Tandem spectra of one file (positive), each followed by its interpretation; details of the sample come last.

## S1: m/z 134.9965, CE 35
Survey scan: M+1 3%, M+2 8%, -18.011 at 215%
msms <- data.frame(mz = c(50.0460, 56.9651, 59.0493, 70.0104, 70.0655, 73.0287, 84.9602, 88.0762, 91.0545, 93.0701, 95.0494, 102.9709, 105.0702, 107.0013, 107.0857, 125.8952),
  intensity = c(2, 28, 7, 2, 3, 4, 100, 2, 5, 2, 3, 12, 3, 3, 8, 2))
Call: Reads as calcium adduct ion (CaC2H7O4+). Confidence 0.78. Retention 776 s.

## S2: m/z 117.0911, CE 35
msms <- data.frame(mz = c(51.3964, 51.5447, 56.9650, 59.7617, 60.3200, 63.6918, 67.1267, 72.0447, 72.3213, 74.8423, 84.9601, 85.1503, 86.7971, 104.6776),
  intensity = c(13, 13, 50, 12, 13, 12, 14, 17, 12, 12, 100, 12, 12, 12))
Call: Ion C6H13O2+, likely [M+H]+ of C6H12O2; structure open. Much of the strong signal is not assigned to this ion. The spectrum may be mixed. Retention 787 s.

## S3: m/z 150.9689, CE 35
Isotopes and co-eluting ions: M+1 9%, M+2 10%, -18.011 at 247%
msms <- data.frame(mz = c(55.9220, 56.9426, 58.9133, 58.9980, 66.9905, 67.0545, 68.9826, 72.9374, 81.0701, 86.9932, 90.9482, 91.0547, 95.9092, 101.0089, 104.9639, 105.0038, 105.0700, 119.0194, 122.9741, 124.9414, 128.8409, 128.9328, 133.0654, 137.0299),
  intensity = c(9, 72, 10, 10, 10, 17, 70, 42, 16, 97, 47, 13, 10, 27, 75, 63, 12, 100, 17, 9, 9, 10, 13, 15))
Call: Reads as iron adduct ion (FeC2H7O4+). Confidence 0.97. Retention 791 s.

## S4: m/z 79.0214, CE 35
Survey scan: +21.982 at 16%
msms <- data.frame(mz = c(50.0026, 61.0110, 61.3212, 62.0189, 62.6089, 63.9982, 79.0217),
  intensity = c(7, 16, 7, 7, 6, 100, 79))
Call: Dimethyl sulfoxide, C[S+](C)[O-]; C2H6OS, [M+H]+. No standard was run. Confidence 0.90. Retention 789 s.
Peak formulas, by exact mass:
79.0217 = precursor
61.0110 = C2H5S+ (H2O lost)
Structure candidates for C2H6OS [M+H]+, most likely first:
90% Dimethyl sulfoxide, C[S+](C)[O-]
10% not listed

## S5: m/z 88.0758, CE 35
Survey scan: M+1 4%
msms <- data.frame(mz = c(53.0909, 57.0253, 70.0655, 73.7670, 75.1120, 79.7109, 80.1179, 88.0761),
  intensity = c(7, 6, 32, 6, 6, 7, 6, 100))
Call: Composition C4H10NO+; not identified further. This scan alone may not settle the call. Retention 789 s.

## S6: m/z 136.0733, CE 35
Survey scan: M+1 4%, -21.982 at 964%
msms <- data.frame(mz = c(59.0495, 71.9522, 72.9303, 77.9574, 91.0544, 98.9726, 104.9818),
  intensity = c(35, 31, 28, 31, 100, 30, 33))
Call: Composition C6H11NNaO+; not identified further. This ion alone may not settle the call. Retention 770 s.

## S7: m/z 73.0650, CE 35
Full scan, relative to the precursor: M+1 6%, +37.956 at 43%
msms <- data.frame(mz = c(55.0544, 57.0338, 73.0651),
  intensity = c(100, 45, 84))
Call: Ion C4H9O+, likely [M+H]+ of C4H8O; structure open. Class: Organooxygen compounds. Confidence 0.96. Retention 793 s.
Peak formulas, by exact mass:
73.0651 = precursor
57.0338 = C3H5O+ (CH4 lost)
55.0544 = C4H7+ (H2O lost)
Structure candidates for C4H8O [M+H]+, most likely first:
30% Butanone, CCC(C)=O
18% 2-methylpropanal, CC(C)C=O
6% Butanal, CCCC=O
46% not listed

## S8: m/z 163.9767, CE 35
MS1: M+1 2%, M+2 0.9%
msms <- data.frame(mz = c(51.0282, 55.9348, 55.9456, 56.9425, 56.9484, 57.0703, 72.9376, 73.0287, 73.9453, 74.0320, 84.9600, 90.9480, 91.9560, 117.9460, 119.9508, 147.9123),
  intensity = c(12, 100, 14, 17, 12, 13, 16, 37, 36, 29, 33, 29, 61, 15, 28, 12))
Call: Likely inorganic or metal-containing ion. Confidence 0.80. Retention 770 s.

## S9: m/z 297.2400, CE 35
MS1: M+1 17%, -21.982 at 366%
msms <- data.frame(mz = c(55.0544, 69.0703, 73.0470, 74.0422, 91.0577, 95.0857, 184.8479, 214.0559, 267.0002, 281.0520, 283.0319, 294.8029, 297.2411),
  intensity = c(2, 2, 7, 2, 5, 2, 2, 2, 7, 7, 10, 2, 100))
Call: Composition C16H34NaO3+; not identified further. This ion alone may not settle the call. Retention 785 s.

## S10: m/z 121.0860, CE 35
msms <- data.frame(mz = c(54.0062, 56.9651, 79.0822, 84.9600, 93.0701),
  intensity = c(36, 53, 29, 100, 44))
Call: Best ion formula, uncertain: C5H13O3+. Much of the strong signal is not assigned to this ion. The spectrum may be mixed. Retention 778 s.

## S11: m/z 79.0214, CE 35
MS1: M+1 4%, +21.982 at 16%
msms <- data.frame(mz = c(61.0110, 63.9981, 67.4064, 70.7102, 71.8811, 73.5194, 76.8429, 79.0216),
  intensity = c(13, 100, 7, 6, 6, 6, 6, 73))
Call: Best ion formula, uncertain: C2H7OS+. Confidence 0.52. Retention 782 s.
Peak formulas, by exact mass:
79.0216 = precursor
61.0110 = C2H5S+ (H2O lost)
Structure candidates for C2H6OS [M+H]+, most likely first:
15% Dimethyl sulfoxide, C[S+](C)[O-]
4% 2-Mercaptoethanol, OCCS
81% not listed

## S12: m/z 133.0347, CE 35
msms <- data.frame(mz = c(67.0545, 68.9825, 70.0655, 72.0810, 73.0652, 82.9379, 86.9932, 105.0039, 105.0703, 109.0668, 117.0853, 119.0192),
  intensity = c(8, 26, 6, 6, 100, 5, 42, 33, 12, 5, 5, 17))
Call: Reads as magnesium adduct ion (MgC3H9O4+). Confidence 0.97. The spectrum may be mixed. Retention 790 s.

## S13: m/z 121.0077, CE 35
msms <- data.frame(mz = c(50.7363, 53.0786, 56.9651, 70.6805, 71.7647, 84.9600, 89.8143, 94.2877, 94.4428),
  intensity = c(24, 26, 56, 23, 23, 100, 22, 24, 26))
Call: Reads as calcium adduct ion (CaC4H5N2+). This scan alone may not settle the call. Confidence 0.90. The spectrum may be mixed. Retention 780 s.

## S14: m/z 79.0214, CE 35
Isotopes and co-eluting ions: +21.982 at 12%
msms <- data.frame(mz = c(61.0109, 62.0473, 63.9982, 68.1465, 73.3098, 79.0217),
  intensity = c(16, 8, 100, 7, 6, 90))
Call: Tentatively Dimethyl sulfoxide, C[S+](C)[O-] or a related isomer (C2H6OS, [M+H]+). Confidence 0.52. Retention 794 s.
Peak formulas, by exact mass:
79.0217 = precursor
61.0109 = C2H5S+ (H2O lost)
Structure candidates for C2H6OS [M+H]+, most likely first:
47% Dimethyl sulfoxide, C[S+](C)[O-]
15% 2-Mercaptoethanol, OCCS
4% 1-sulfanylethanol, CC(O)S
34% not listed

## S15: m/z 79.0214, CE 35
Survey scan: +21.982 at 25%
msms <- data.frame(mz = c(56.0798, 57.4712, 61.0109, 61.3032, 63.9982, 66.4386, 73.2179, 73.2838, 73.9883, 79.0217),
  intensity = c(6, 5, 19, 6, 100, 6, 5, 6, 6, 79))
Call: [M+H]+ of C2H6OS; probably Dimethyl sulfoxide, C[S+](C)[O-] or a near isomer. Confidence 0.81. Retention 775 s.
Peak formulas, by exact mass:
79.0217 = precursor
61.0109 = C2H5S+ (H2O lost)
Structure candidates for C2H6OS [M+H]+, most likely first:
48% Dimethyl sulfoxide, C[S+](C)[O-]
8% 2-Mercaptoethanol, OCCS
44% not listed

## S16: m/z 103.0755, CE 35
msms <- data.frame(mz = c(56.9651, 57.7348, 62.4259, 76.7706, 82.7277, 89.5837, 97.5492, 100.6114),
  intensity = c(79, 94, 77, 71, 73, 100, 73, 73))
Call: Best ion formula, uncertain: C5H11O2+. This scan alone may not settle the call. Much of the strong signal is not assigned to this ion. The spectrum may be mixed. Retention 771 s.

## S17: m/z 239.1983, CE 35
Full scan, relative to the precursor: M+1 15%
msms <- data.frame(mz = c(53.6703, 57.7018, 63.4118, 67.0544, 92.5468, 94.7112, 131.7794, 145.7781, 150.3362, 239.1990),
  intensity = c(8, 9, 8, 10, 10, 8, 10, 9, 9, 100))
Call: Composition C13H28NaO2+; not identified further. This ion alone may not settle the call. Retention 784 s.

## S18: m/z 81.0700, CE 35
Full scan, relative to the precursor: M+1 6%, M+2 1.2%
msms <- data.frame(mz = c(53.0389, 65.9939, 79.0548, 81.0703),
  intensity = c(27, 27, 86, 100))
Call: Composition C6H9+; not identified further. This scan alone may not settle the call. Retention 772 s.

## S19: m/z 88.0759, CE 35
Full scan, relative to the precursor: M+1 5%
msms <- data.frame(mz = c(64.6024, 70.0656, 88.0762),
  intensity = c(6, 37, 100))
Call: Ion C4H10NO+, likely [M+H]+ of C4H9NO; structure open. This scan alone may not settle the call. Confidence 0.82. Retention 778 s.
Peak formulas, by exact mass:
88.0762 = precursor
70.0656 = C4H8N+ (H2O lost)
Structure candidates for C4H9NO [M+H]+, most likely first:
24% 2-(1-Aziridinyl)ethanol, OCCN1CC1
4% 2-aminobut-3-en-2-ol, C=CC(C)(N)O
4% (1-methylaziridin-2-yl)methanol, CN1CC1CO
68% not listed

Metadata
Species: Vibrio cholerae
MS platform: Thermo Fusion Orbitrap
Study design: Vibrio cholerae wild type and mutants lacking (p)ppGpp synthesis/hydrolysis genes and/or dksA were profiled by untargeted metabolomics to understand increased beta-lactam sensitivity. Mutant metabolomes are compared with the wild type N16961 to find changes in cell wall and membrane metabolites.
Sample metadata: method: rp pos; strain: N16961 background; material: bacterial cells
Study: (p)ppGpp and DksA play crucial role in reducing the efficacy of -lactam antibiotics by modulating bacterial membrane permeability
